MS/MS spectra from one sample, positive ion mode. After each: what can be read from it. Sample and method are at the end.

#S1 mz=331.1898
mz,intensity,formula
105.0698,10,C8H9+
151.0755,11,C9H11O2+
157.1013,8,C12H13+
163.1117,9,C11H15O+
171.1175,8,C13H15+
211.1118,9,C15H15O+
229.1232,9,C15H17O2+
271.1687,8,C18H23O2+
285.1486,10,C18H21O3+
285.1849,13,C19H25O2+
313.1097,13,
313.1433,8,
313.1773,25,
331.1897,100,C20H27O4+ precursor
What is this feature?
Composition C20H27O4+; not identified further. Elutes at 432 s.

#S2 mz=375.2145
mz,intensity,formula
109.0649,4,C7H9O+
121.1012,5,C9H13+
145.1014,4,
149.0962,4,C10H13O+
157.1010,4,C12H13+
283.1684,6,C19H23O2+
297.1483,4,
311.1635,6,
329.1742,9,
339.1595,4,
339.1947,9,
357.1680,10,
357.2050,22,C20H30NaO4+
375.2151,100,C20H32NaO5+ precursor
What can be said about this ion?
Ion formula probably C20H32NaO5+. Elutes at 435 s.

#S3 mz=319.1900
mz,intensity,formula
79.0544,37,C6H7+
91.0542,56,C7H7+
93.0699,39,C7H9+
105.0697,40,C8H9+
107.0854,37,C8H11+
108.0808,85,
119.0857,57,C9H11+
133.1011,48,
135.0806,35,C9H11O+
147.0807,71,C10H11O+
161.0963,42,C11H13O+
301.1427,56,
301.1793,43,C19H25O3+
319.1901,100,C19H27O4+ precursor
Identity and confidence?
Composition C19H27O4+; not identified further. Elutes at 437 s.

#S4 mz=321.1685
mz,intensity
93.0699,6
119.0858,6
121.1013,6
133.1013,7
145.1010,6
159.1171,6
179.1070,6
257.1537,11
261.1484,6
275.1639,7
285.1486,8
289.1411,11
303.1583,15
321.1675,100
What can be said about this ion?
Neutral losses: H2O to 303.1583, 2 H2O to 285.1486, CH2O2 to 275.1639, CH2O2 + H2O to 257.1537. Low-mass fragments fit 159.1171 C12H15+, 121.1013 C9H13+, 119.0858 C9H11+, 93.0699 C7H9+. No confident formula. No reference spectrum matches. Elutes at 456 s.

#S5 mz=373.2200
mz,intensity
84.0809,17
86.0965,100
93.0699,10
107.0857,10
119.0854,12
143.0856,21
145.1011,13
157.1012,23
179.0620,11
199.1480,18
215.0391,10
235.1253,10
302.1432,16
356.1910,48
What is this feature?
Low-mass fragments fit 157.1012 C12H13+, 143.0856 C11H11+, 119.0854 C9H11+, 107.0857 C8H11+, 93.0699 C7H9+, 86.0965 C5H12N+, 84.0809 C5H10N+. Often a marker: 86.0965 (leucine or isoleucine immonium), 84.0809 (lysine or pipecolate immonium); isomers are possible. No confident formula. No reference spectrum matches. Elutes at 469 s.

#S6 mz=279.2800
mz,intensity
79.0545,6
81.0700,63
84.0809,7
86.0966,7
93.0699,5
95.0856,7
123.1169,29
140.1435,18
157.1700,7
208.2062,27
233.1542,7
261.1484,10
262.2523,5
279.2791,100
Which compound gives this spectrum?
Formula candidates: C18H35N2+ (score 0.76, explains 80%). The first would be C18H34N2 as [M+H]+. If C18H35N2+: fragment formulas: 262.2523 C18H32N+, 208.2062 C14H26N+, 157.1700 C9H21N2+, 140.1435 C9H18N+, 123.1169 C9H15+, 95.0856 C7H11+, 93.0699 C7H9+, 86.0966 C5H12N+, 84.0809 C5H10N+, 81.0700 C6H9+, 79.0545 C6H7+. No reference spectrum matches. Elutes at 495 s.

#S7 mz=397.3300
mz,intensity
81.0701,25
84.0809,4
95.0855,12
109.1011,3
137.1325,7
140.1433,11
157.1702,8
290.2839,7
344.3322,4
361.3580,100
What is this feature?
Low-mass fragments fit 157.1702 C9H21N2+, 140.1433 C9H18N+, 137.1325 C10H17+, 95.0855 C7H11+, 81.0701 C6H9+. No confident formula. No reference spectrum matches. Elutes at 500 s.

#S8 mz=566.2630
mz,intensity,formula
91.0542,31,C7H7+
105.0699,26,C8H9+
119.0856,30,C9H11+
121.1012,37,C9H13+
131.0856,37,C10H11+
133.1012,73,
135.1169,25,C10H15+
145.1012,28,
147.1169,54,C11H15+
157.1012,20,C12H13+
171.1170,31,C13H15+
184.0732,20,C9H12O4+•
213.1638,100,C16H21+
231.1745,85,C16H23O+
What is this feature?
Tentatively the lipid SQMG 16:4 (C25H40O11S, [M+NH4]+). Elutes at 519 s.

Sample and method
Source given for the study: environmental samples
Instrument: Q Exactive
Preparation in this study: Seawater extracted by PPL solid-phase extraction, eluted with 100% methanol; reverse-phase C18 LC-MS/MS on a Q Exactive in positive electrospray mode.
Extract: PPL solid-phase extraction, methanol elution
Latitude and longitude as deposited: 34.85 N, 121.58 W
Method: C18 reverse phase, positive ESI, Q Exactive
Material: seawater dissolved organic matter
Dataset: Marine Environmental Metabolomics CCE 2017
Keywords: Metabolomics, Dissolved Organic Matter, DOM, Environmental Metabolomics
